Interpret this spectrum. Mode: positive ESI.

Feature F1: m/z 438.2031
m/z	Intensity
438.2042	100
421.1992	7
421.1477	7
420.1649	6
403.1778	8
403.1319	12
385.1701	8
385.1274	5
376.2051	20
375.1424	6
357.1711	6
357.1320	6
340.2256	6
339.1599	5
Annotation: Precursor loses H3PO4 to 340.2256. No formula scored well. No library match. It comes off at 5.1 min.

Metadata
Species named by the depositors: Coral reef
Study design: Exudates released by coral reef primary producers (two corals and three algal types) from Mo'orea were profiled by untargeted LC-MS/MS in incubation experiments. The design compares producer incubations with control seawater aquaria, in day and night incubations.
This injection: material: seawater exudate (dissolved organic matter); setting: coral reef, Mo'orea (mesocosm incubation)
Data set: IIN - Coral Reef Metabolites Moorea
Accession: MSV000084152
